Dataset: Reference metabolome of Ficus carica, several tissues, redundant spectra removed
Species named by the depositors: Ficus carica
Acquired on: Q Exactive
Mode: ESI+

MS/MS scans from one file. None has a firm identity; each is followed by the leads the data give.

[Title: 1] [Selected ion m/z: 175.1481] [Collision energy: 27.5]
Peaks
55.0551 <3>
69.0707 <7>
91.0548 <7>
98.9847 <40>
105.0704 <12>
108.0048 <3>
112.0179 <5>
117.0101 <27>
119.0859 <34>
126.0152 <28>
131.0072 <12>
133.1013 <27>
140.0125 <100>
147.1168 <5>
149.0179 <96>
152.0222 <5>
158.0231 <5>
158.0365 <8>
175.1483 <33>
Best ion formula, uncertain: C13H19+. Some main peaks are unassigned, so the spectrum may be mixed.

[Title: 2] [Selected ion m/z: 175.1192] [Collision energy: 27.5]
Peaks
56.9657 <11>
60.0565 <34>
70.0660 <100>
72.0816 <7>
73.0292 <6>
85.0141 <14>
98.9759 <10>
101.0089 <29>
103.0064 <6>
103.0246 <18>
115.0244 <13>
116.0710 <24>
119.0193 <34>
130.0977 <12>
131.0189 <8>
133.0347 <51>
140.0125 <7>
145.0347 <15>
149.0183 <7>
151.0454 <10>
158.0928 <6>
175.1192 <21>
Likely Arginine, NC(N)=NCCCC(N)C(=O)O (C6H14N4O2, [M+H]+). Likely class: Carboxylic acids and derivatives. (p = 0.81).
Chance of each structure for C6H14N4O2 [M+H]+: Arginine, NC(N)=NCCCC(N)C(=O)O: 0.81 | other: 0.19
Peak assignments: 70.0660 C4H8N+ | 72.0816 C4H10N+ | 73.0292 C3H5O2+ | 116.0710 C5H10NO2+ (piece *CCCC(N)C(=O)O) | 130.0977 C5H12N3O+ | 158.0928 C6H12N3O2+ | 175.1192 precursor

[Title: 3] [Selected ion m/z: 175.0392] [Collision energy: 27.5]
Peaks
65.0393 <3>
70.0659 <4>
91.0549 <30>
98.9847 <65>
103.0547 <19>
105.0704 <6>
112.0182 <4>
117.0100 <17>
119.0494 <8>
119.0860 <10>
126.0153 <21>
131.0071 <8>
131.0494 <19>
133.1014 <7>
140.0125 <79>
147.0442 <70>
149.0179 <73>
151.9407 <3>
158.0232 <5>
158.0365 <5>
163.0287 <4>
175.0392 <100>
Best ion formula, uncertain: C10H7O3+. Some main peaks are unassigned, so the spectrum may be mixed.

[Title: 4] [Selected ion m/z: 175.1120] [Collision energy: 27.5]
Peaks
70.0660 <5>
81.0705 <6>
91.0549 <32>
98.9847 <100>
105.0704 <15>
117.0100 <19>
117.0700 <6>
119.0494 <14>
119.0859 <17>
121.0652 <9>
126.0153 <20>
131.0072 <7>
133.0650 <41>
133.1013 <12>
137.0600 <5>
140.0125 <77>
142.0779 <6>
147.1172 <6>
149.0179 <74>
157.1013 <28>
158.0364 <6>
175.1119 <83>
Best ion formula, uncertain: C12H15O+. Some main peaks are unassigned, so the spectrum may be mixed.

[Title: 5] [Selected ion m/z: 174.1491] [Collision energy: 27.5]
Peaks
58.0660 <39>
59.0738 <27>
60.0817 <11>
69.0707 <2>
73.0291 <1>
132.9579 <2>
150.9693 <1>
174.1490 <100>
Ion C9H20NO2+, likely [M+H]+ of C9H19NO2; structure open. (p = 0.74).
Chance of each structure for C9H19NO2 [M+H]+: [(1S)-1-carboxy-3-methylbutyl]-trimethylazanium, CC(C)CC(C(=O)[O-])[N+](C)(C)C: 0.25 | 1-carboxypentyl(trimethyl)azanium, CCCCC(C(=O)[O-])[N+](C)(C)C (in silico): 0.03 | other: 0.72
Peak assignments: 58.0660 C3H8N+ | 60.0817 C3H10N+ | 69.0707 C5H9+ | 174.1490 precursor

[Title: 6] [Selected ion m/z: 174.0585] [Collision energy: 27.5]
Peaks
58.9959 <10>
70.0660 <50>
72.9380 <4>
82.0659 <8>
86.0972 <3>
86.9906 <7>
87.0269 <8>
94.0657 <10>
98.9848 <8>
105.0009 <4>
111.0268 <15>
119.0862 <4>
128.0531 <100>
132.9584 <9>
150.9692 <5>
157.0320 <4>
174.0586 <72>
Ion C7H12NO2S+, likely [M+H]+ of C7H11NO2S; structure open. (p = 0.84).
Chance of each structure for C7H11NO2S [M+H]+: 2-[(E)-prop-1-enyl]-1,3-thiazolidine-4-carboxylic acid, CC=CC1NC(C(=O)O)CS1: 0.48 | 2-cyclopropyl-1,3-thiazolidine-4-carboxylic acid, O=C(O)C1CSC(C2CC2)N1: 0.09 | 2-(buta-1,3-dienylamino)-3-sulfanylpropanoic acid, C=CC=CNC(CS)C(=O)O: 0.04 | other: 0.39
Peak assignments: 58.9959 C2H3S+ | 70.0660 C4H8N+ | 82.0659 C5H8N+ | 86.9906 C3H3OS+ | 87.0269 C4H7S+ | 94.0657 C6H8N+ | 111.0268 C6H7S+ | 128.0531 C6H10NS+ | 157.0320 C7H9O2S+ | 174.0586 precursor

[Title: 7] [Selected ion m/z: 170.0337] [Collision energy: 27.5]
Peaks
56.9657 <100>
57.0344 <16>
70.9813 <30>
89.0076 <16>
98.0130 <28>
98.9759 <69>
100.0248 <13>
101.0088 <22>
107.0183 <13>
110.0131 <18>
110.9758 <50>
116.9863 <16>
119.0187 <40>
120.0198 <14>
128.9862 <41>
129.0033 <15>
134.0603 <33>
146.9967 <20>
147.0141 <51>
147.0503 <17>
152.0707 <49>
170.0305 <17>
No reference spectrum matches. No formula scored well. Losses from the precursor: C2H4O2 to 110.0131.

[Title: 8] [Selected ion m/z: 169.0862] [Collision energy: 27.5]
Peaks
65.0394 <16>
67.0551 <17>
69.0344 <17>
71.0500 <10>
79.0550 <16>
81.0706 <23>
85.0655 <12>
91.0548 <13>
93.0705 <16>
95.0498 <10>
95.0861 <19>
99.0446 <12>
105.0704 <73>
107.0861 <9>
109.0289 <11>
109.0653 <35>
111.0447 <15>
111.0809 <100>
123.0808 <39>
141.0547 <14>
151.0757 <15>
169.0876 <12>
Best ion formula, uncertain: C9H13O3+. This spectrum alone may not be enough to confirm it. (p = 0.70).
Peak assignments: 65.0394 C5H5+ | 67.0551 C5H7+ | 69.0344 C4H5O+ | 71.0500 C4H7O+ | 79.0550 C6H7+ | 81.0706 C6H9+ | 85.0655 C5H9O+ | 91.0548 C7H7+ | 93.0705 C7H9+ | 95.0498 C6H7O+ | 95.0861 C7H11+ | 99.0446 C5H7O2+ | 105.0704 C8H9+ | 107.0861 C8H11+ | 109.0289 C6H5O2+ | 109.0653 C7H9O+ | 111.0447 C6H7O2+ | 111.0809 C7H11O+ | 123.0808 C8H11O+ | 141.0547 C7H9O3+ | 151.0757 C9H11O2+ | 169.0876 precursor

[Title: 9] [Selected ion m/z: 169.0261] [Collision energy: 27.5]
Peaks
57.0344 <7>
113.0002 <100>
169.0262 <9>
Best ion formula, uncertain: C4H10O5P+. (p = 0.73).
Peak assignments: 57.0344 C3H5O+ | 113.0002 CH6O4P+ | 169.0262 precursor

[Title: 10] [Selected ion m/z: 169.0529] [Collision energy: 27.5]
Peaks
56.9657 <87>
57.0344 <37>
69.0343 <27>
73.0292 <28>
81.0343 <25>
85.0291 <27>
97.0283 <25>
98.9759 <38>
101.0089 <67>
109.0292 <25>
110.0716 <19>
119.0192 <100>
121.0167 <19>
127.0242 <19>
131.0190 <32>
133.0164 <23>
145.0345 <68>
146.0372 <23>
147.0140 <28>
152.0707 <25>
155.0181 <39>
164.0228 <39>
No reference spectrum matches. No formula scored well. Small ions: 110.0716 C5H8N3+. Often a marker: 110.0716 (histidine immonium); isomers are possible.

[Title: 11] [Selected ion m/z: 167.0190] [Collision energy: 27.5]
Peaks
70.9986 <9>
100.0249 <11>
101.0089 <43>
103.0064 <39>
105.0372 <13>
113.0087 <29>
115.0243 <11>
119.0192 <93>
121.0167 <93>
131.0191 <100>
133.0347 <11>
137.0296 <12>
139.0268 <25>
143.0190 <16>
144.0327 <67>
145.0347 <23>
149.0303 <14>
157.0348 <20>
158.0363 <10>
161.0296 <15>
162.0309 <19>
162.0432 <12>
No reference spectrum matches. No formula scored well.

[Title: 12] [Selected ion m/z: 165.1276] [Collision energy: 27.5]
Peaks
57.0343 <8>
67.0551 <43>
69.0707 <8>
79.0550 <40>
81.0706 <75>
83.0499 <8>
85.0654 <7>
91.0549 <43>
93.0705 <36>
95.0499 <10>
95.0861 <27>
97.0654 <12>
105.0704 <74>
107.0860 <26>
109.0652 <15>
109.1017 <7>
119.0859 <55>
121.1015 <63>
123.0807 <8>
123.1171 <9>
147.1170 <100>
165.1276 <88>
Ion C11H17O+, likely [M+H]+ of C11H16O; structure open. Likely class: Organooxygen compounds. (p = 0.82).
Chance of each structure for C11H16O [M+H]+: bicyclo[5.3.1]undec-7-en-2-one, O=C1CCCCC2=CCCC1C2: 0.10 | other: 0.90
Peak assignments: 57.0343 C3H5O+ | 67.0551 C5H7+ | 69.0707 C5H9+ | 79.0550 C6H7+ | 81.0706 C6H9+ | 83.0499 C5H7O+ | 85.0654 C5H9O+ | 91.0549 C7H7+ | 93.0705 C7H9+ | 95.0499 C6H7O+ | 95.0861 C7H11+ | 97.0654 C6H9O+ | 105.0704 C8H9+ | 107.0860 C8H11+ | 109.0652 C7H9O+ | 109.1017 C8H13+ | 119.0859 C9H11+ | 121.1015 C9H13+ | 123.0807 C8H11O+ | 123.1171 C9H15+ | 147.1170 C11H15+ | 165.1276 precursor

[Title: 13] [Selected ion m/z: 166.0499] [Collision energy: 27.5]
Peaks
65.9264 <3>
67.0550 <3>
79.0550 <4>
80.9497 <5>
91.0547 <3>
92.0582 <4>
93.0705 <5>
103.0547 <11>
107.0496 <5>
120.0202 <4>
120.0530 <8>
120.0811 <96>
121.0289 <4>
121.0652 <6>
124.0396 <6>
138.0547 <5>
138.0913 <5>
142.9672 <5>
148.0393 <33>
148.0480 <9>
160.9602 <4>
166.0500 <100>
Best ion formula, uncertain: C8H8NO3+.

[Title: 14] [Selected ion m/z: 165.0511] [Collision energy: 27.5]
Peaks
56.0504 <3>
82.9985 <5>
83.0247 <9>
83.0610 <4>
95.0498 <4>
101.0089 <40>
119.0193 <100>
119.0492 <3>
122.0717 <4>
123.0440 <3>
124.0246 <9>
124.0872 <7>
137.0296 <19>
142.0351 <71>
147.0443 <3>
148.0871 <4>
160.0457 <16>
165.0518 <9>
Probably not a sample metabolite as such: magnesium adduct ion, MgC6H9N2O2+. (p = 0.94)

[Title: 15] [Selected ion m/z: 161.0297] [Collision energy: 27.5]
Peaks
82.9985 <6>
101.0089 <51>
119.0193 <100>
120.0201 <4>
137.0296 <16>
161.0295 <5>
Probably not a sample metabolite as such: magnesium adduct ion, MgC4H9O5+. (p = 0.83)

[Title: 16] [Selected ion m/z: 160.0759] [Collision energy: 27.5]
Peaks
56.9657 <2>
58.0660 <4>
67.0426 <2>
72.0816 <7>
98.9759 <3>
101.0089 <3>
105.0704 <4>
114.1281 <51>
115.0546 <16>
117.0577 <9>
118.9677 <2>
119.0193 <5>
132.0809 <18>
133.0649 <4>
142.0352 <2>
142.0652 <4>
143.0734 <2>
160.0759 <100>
Best ion formula, uncertain: C10H10NO+.

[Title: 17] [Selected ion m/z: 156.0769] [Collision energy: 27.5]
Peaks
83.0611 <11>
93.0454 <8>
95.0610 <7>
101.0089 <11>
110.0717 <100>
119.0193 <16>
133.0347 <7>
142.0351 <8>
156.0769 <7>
Tentatively histidine, NC(Cc1c[nH]cn1)C(=O)O (C6H9N3O2, [M+H]+). Likely class: Carboxylic acids and derivatives. (p = 0.56).
Chance of each structure for C6H9N3O2 [M+H]+: histidine, NC(Cc1c[nH]cn1)C(=O)O: 0.56 | [2-amino-2-(1H-imidazol-5-yl)ethyl] formate, NC(COC=O)c1cnc[nH]1: 0.07 | other: 0.37
Peak assignments: 83.0611 C4H7N2+ | 93.0454 C5H5N2+ | 95.0610 C5H7N2+ | 110.0717 C5H8N3+ | 156.0769 precursor

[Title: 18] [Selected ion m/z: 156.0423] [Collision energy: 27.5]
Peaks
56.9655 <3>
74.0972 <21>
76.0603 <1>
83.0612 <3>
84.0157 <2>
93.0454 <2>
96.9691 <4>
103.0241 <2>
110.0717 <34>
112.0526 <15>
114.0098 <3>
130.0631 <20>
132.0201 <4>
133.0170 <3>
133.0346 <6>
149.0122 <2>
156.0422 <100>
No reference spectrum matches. No formula scored well. Losses from the precursor: CO2 to 112.0526, C3H9N to 96.9691.

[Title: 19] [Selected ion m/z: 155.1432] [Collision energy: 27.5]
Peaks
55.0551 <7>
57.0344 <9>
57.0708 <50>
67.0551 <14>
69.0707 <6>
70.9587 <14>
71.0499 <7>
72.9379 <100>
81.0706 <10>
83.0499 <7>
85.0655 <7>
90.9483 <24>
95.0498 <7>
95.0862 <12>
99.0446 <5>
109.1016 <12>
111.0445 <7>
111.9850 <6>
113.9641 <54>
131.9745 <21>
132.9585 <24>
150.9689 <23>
Ion C10H19O+, likely [M+H]+ of C10H18O; structure open. Some main peaks are unassigned, so the spectrum may be mixed.

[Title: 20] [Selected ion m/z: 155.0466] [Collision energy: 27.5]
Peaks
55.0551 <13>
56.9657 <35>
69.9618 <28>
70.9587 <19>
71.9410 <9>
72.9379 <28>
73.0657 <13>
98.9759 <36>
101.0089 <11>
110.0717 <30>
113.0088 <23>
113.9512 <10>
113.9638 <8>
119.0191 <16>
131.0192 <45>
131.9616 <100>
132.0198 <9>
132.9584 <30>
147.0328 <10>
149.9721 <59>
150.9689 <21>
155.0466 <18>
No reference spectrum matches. No formula scored well.

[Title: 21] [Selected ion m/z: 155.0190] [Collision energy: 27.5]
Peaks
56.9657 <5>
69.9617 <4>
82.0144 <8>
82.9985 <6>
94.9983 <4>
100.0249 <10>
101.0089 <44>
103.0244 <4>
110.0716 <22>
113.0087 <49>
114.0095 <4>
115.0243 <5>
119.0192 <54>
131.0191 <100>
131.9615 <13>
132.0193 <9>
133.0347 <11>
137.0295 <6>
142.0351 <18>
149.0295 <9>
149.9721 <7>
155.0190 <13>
Probably not a sample metabolite as such: magnesium adduct ion, MgC5H7O4+. (p = 0.57)

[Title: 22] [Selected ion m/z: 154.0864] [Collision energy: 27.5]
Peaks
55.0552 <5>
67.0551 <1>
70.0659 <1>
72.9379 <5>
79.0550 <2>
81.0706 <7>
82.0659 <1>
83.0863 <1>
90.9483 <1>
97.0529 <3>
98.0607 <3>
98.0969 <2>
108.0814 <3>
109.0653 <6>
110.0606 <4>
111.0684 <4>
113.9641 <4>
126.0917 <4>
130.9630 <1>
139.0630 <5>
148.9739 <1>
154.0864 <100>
Ion C8H12NO2+, likely [M+H]+ of C8H11NO2; structure open. (p = 0.85).
Peak assignments: 55.0552 C4H7+ | 67.0551 C5H7+ | 70.0659 C4H8N+ | 79.0550 C6H7+ | 81.0706 C6H9+ | 82.0659 C5H8N+ | 83.0863 C6H11+ | 98.0607 C5H8NO+ | 98.0969 C6H12N+ | 108.0814 C7H10N+ | 109.0653 C7H9O+ | 110.0606 C6H8NO+ | 126.0917 C7H12NO+ | 139.0630 C7H9NO2+• | 154.0864 precursor
